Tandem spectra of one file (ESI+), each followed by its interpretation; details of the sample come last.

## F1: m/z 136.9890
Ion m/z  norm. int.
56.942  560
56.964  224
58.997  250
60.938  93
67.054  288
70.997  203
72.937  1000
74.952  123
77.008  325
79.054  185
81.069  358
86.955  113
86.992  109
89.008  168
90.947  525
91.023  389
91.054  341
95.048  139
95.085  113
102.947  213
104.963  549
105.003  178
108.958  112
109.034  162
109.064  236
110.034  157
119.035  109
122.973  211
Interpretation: Likely iron adduct ion: FeC2H9O3+. RT = 9.0 min

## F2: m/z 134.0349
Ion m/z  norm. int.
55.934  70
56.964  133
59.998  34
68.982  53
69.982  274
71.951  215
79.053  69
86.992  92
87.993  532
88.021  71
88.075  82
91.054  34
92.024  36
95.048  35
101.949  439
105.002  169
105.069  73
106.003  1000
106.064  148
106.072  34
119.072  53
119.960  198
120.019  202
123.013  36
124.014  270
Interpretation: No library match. No confident formula. Precursor loses C2H4 to 106.003, C2H6O to 87.993. By mass alone: 79.053 C6H7+. RT = 9.0 min

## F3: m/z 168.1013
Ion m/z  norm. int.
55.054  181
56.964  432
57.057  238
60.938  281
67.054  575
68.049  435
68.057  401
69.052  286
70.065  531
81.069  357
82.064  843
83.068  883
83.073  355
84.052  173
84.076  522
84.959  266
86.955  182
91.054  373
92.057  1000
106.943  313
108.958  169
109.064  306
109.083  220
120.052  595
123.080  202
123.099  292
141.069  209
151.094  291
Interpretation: Tentative composition C9H14NO2+. Possibly formed in the source. Much of the strong signal is not assigned to this ion. RT = 9.0 min

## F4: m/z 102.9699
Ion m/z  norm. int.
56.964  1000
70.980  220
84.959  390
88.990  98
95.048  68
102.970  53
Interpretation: Likely calcium adduct ion: CaCH3O3+. RT = 9.0 min

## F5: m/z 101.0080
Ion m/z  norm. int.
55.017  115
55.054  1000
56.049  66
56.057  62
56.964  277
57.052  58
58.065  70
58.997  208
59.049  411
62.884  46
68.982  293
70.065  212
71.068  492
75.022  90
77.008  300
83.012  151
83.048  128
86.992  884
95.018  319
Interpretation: Likely magnesium adduct ion: MgC2H5O3+. A better scan would help confirm this. RT = 9.0 min

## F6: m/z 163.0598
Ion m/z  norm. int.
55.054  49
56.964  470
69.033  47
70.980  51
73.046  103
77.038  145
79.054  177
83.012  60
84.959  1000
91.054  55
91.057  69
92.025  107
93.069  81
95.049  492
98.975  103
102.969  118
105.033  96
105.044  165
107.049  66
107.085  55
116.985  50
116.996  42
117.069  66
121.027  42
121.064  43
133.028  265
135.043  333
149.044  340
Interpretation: Tentative composition C6H11O5+. Much of the strong signal is not assigned to this ion. RT = 9.1 min

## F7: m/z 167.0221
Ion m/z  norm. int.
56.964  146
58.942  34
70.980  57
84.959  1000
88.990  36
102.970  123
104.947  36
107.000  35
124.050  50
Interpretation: Likely inorganic or metal-containing ion. RT = 9.1 min

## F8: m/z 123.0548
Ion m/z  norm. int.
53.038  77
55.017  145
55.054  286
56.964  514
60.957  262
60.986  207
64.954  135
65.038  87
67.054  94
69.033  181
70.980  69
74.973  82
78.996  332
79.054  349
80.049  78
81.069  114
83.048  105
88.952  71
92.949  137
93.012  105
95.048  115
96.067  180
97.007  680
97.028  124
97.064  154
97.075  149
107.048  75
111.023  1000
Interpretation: Composition C6H7N2O+; not identified further. A better scan would help confirm this. Much of the strong signal is not assigned to this ion. RT = 9.1 min

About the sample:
Organism: Homo sapiens
Acquired on: Orbitrap Fusion Lumos
Preparation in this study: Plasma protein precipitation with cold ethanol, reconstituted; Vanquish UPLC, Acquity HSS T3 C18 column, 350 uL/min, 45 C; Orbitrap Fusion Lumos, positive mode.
Method: C18 HSS T3, positive mode
Material: plasma (NIST SRM 1950)
Extract: cold ethanol protein precipitation
Title: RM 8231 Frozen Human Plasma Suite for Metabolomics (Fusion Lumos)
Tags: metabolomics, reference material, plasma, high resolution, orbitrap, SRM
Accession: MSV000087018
